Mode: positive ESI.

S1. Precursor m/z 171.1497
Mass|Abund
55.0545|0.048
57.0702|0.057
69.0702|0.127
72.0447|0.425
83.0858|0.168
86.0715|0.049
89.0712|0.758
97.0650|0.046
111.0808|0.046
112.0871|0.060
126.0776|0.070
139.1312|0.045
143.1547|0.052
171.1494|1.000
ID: Tentatively 3-Cyclohexyl-1,1-dimethylurea, CN(C)C(=O)NC1CCCCC1 (C9H18N2O, [M+H]+). Retention 696 s.
Chance of each structure for C9H18N2O [M+H]+: 3-Cyclohexyl-1,1-dimethylurea, CN(C)C(=O)NC1CCCCC1, p=59%; other, p=41%
Peaks: 55.0545 = C4H7+; 57.0702 = C4H9+; 69.0702 = C5H9+; 72.0447 = C3H6NO+; 83.0858 = C6H11+; 89.0712 = C3H9N2O+; 97.0650 = C6H9O+; 111.0808 = C7H11O+; 143.1547 = C8H19N2+; 171.1494 = precursor

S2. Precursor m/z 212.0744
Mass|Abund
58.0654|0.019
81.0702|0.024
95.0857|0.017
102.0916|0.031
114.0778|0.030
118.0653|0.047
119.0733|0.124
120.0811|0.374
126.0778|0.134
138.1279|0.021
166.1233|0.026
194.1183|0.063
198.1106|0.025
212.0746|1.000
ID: Tentatively 4-phenyl-1,4-thiazinane 1,1-dioxide, O=S1(=O)CCN(c2ccccc2)CC1 (C10H13NO2S, [M+H]+). This scan alone may not settle the call. Retention 692 s.
Chance of each structure for C10H13NO2S [M+H]+: 4-phenyl-1,4-thiazinane 1,1-dioxide, O=S1(=O)CCN(c2ccccc2)CC1, p=51%; other, p=49%
Peaks: 58.0654 = C3H8N+; 81.0702 = C6H9+; 95.0857 = C7H11+; 118.0653 = C8H8N+; 119.0733 = C8H9N+•; 120.0811 = C8H10N+; 212.0746 = precursor

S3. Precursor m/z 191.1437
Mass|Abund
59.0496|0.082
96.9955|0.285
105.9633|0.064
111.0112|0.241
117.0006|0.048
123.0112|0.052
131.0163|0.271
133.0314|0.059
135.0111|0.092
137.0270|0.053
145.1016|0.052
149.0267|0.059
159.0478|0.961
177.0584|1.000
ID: Best ion formula, uncertain: C13H19O+. Much of the strong signal is not assigned to this ion. Retention 677 s.

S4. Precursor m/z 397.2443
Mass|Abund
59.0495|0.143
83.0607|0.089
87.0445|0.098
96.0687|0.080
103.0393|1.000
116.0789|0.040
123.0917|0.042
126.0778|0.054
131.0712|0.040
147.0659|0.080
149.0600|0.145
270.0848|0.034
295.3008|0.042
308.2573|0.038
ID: Formula candidates: C18H37O9+ (score 0.74, explains 50%). Top candidate: [M+H]+ of C18H36O9. Under C18H37O9+: main product ions: 149.0600 C9H9O2+, 147.0659 C6H11O4+, 131.0712 C6H11O3+, 103.0393 C4H7O3+, 87.0445 C4H7O2+, 59.0495 C3H7O+. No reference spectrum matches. Retention 679 s.

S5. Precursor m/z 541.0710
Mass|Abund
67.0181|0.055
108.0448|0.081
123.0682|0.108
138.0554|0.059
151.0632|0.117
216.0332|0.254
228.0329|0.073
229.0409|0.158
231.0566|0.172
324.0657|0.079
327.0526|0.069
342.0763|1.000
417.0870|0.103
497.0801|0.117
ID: Neutral losses: CO2 to 497.0801. Low-mass fragments fit 138.0554 C7H8NO2+, 108.0448 C6H6NO+, 67.0181 C4H3O+. No formula scored well. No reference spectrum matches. Retention 648 s.

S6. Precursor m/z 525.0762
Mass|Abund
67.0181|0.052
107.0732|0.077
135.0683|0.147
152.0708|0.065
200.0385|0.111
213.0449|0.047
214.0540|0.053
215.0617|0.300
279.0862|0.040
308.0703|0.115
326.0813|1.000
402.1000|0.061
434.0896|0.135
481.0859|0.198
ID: Neutral losses: CO2 to 481.0859. Low-mass fragments fit 152.0708 C8H10NO2+, 67.0181 C4H3O+. No formula scored well. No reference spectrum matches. Retention 704 s.

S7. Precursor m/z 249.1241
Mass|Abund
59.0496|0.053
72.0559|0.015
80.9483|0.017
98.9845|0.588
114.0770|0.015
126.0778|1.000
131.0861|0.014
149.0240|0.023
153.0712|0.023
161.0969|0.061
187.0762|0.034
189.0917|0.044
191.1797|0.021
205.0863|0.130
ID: Best ion formula, uncertain: C13H17N2O3+. This spectrum alone may not be enough to confirm it. Retention 656 s.

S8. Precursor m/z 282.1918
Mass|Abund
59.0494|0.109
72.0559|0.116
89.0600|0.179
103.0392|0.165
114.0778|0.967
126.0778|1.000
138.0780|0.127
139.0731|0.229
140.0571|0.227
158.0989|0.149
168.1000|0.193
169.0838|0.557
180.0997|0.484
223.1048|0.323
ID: The ion is C12H28NO6+. This scan alone may not settle the call. Much of the strong signal is not assigned to this ion. Retention 674 s.

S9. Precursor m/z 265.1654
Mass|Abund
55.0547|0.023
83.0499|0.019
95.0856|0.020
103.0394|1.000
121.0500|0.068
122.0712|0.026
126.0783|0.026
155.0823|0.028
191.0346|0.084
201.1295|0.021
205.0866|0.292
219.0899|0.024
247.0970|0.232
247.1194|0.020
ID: Ion C12H25O6+, likely [M+H]+ of C12H24O6; structure open. Retention 663 s.
Chance of each structure for C12H24O6 [M+H]+: CCCCOCCOCCOCCOC(=O)CO (in silico), p=13%; 2-[2-[2-(2-butoxyethoxy)ethoxy]ethoxy]acetic acid, CCCCOCCOCCOCCOCC(=O)O, p=5%; butyl 2-[2-[2-(2-hydroxyethoxy)ethoxy]ethoxy]acetate, CCCCOC(=O)COCCOCCOCCO, p=4%; other, p=78%
Peaks: 103.0394 = C4H7O3+; 121.0500 = C4H9O4+

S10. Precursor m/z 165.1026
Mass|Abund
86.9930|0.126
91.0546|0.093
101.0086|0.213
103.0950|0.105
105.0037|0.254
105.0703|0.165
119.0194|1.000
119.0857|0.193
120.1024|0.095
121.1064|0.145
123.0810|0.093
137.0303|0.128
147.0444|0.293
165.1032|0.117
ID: The ion is C9H13N2O+. This scan alone may not settle the call. Retention 691 s.

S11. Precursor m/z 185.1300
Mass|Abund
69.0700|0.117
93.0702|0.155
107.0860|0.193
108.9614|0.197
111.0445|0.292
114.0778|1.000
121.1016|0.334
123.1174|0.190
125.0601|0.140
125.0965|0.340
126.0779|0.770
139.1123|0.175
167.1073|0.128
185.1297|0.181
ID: Low-mass fragments fit 139.1123 C9H15O+, 125.0965 C8H13O+, 125.0601 C7H9O2+, 123.1174 C9H15+, 121.1016 C9H13+, 111.0445 C6H7O2+, 107.0860 C8H11+, 93.0702 C7H9+, 69.0700 C5H9+. No formula scored well. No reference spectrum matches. Retention 664 s.

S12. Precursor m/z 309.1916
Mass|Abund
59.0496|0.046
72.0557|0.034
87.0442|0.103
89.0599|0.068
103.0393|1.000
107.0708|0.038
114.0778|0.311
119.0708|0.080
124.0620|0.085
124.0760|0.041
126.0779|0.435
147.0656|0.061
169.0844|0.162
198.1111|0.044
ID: Ion C14H29O7+, likely [M+H]+ of C14H28O7; structure open. This scan alone may not settle the call. Retention 657 s.
Chance of each structure for C14H28O7 [M+H]+: 2-[2-[2-[2-(2-butoxyethoxy)ethoxy]ethoxy]ethoxy]acetic acid, CCCCOCCOCCOCCOCCOCC(=O)O, p=5%; CCCCOC(=O)COCCOCCOCCOCCO, p=4%; CC(C)(C)OC(=O)COCCOCCOCCOCCO, p=3%; other, p=88%
Peaks: 59.0496 = C3H7O+; 87.0442 = C4H7O2+; 89.0599 = C4H9O2+; 103.0393 = C4H7O3+; 119.0708 = C5H11O3+; 147.0656 = C6H11O4+

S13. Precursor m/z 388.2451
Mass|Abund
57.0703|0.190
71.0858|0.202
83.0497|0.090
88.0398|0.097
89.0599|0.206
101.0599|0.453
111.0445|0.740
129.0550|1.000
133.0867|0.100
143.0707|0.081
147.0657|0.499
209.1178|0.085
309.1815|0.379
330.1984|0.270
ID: Low-mass fragments fit 147.0657 C6H11O4+, 143.0707 C7H11O3+, 133.0867 C6H13O3+, 129.0550 C6H9O3+, 111.0445 C6H7O2+, 101.0599 C5H9O2+, 89.0599 C4H9O2+, 88.0398 C3H6NO2+, 83.0497 C5H7O+, 71.0858 C5H11+, 57.0703 C4H9+. Often a marker: 89.0599 (polyethylene glycol unit); isomers are possible. Formula candidates: C18H34N3O6+ (score 0.45, explains 80%). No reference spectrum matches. Retention 674 s.

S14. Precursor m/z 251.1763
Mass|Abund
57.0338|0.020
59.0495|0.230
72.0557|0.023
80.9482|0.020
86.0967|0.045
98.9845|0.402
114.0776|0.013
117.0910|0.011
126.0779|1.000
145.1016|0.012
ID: The ion is C14H23N2O2+. This scan alone may not settle the call. Retention 706 s.

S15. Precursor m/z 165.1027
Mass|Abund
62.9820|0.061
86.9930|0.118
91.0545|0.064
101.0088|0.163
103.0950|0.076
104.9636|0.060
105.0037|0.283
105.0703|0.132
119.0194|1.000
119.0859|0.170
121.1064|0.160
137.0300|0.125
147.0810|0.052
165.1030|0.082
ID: Best ion formula, uncertain: C9H13N2O+. This spectrum alone may not be enough to confirm it. Retention 716 s.

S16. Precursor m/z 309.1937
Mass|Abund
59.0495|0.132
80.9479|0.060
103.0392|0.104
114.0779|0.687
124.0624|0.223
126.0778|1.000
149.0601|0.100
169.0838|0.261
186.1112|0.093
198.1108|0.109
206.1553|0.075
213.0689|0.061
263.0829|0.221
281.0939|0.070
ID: Low-mass fragments fit 103.0392 C4H7O3+, 59.0495 C3H7O+. No formula scored well. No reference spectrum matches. Retention 692 s.

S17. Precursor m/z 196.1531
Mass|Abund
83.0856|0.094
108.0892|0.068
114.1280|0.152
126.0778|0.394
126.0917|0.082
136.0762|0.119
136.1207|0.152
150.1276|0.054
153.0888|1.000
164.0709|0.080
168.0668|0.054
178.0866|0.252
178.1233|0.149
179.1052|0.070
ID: No formula scored well. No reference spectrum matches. Retention 684 s.

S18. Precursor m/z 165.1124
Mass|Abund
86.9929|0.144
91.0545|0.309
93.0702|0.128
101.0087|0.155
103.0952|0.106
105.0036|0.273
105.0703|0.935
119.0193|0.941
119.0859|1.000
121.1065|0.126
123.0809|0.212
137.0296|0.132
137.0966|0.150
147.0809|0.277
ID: No formula scored well. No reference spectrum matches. Retention 673 s.

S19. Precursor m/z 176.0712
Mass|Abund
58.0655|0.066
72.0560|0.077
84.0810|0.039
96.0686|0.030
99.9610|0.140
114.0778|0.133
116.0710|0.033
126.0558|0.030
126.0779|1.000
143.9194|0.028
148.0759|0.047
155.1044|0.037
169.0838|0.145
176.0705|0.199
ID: Best ion formula, uncertain: C10H10NO2+. This spectrum alone may not be enough to confirm it. Much of the strong signal is not assigned to this ion. Retention 680 s.

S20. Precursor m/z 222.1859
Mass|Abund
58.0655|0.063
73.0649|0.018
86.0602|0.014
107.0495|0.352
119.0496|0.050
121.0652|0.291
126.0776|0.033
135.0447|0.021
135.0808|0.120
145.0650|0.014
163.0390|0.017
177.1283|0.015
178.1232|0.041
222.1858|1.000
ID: [M+H]+ of C14H23NO, probably Tapentadol, CCC(c1cccc(O)c1)C(C)CN(C)C. Class: Benzene and substituted derivatives. Retention 685 s.
Chance of each structure for C14H23NO [M+H]+: Tapentadol, CCC(c1cccc(O)c1)C(C)CN(C)C, p=87%; other, p=13%
Peaks: 58.0655 = C3H8N+ dimethyliminium; 73.0649 = C4H9O+; 107.0495 = C7H7O+; 119.0496 = C8H7O+; 121.0652 = C8H9O+; 135.0808 = C9H11O+ from *C(CC)c1cccc(O)c1; 177.1283 = C12H17O+; 178.1232 = C11H16NO+; 222.1858 = precursor

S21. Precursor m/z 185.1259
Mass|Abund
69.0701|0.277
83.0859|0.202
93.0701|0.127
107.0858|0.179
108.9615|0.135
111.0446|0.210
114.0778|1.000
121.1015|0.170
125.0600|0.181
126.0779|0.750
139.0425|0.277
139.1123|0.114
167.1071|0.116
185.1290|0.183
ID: No formula scored well. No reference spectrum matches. Retention 684 s.

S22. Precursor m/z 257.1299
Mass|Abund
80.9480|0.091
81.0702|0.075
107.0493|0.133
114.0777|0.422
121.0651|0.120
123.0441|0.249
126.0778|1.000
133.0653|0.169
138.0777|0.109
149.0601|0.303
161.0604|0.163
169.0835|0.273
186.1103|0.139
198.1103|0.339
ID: Best ion formula, uncertain: C15H17N2O2+. This scan alone may not settle the call. Retention 671 s.

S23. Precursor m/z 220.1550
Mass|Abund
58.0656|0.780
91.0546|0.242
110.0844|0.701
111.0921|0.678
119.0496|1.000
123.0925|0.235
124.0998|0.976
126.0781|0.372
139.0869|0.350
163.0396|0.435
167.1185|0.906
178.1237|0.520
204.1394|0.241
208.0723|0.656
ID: Low-mass fragments fit 123.0925 C7H11N2+, 111.0921 C6H11N2+, 58.0656 C3H8N+. No formula scored well. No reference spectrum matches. Retention 719 s.

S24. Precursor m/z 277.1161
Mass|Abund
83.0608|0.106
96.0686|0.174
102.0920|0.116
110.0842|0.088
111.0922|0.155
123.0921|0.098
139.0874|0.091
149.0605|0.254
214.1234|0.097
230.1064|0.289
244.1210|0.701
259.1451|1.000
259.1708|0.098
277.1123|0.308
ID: Low-mass fragments fit 139.0874 C7H11N2O+, 123.0921 C7H11N2+, 111.0922 C6H11N2+, 102.0920 C5H12NO+, 83.0608 C4H7N2+. No formula scored well. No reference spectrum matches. Retention 704 s.

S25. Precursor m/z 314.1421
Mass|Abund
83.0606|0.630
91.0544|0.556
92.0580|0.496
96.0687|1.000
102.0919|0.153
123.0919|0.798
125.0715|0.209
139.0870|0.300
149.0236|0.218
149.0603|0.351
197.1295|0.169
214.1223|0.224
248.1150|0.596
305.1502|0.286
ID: Low-mass fragments fit 125.0715 C6H9N2O+, 123.0919 C7H11N2+, 102.0919 C5H12NO+, 91.0544 C7H7+, 83.0606 C4H7N2+. Often a marker: 91.0544 (benzyl or tropylium); isomers are possible. No formula scored well. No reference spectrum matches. Retention 717 s.

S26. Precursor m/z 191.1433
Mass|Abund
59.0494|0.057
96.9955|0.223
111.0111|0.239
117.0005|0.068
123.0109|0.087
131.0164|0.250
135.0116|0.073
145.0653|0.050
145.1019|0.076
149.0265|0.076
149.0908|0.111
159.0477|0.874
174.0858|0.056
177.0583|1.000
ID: Best ion formula, uncertain: C13H19O+. Much of the strong signal is not assigned to this ion. Retention 713 s.

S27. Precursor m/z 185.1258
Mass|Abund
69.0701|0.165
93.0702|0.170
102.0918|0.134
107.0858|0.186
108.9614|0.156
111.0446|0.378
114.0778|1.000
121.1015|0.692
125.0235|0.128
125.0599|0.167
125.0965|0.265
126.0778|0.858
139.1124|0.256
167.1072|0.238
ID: Low-mass fragments fit 102.0918 C5H12NO+. No formula scored well. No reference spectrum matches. Retention 659 s.

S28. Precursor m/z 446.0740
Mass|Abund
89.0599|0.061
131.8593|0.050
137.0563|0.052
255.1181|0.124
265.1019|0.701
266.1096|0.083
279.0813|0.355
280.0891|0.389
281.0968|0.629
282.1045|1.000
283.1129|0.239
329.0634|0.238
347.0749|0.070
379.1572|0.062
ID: Low-mass fragments fit 89.0599 C4H9O2+. Formula candidates: C24H17ClN3O2S+ (score 0.37, explains 86%). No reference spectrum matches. Retention 673 s.

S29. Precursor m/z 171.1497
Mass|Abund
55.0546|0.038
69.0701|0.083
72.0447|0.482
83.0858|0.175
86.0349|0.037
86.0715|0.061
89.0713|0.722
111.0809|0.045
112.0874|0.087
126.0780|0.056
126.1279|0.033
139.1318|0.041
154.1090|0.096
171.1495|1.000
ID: Tentatively 3-Cyclohexyl-1,1-dimethylurea, CN(C)C(=O)NC1CCCCC1 (C9H18N2O, [M+H]+). Retention 718 s.
Chance of each structure for C9H18N2O [M+H]+: 3-Cyclohexyl-1,1-dimethylurea, CN(C)C(=O)NC1CCCCC1, p=62%; other, p=38%
Peaks: 55.0546 = C4H7+; 69.0701 = C5H9+; 72.0447 = C3H6NO+; 83.0858 = C6H11+; 89.0713 = C3H9N2O+; 111.0809 = C7H11O+; 126.1279 = C8H16N+; 171.1495 = precursor

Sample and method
Instrument: Q Exactive
Preparation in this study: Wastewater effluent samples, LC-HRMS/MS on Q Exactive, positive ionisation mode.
Material: wastewater effluent
Method: positive mode LC-MS/MS Q Exactive
Dataset: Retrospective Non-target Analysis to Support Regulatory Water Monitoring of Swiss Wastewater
Tags: wastewater, wastewater effluent
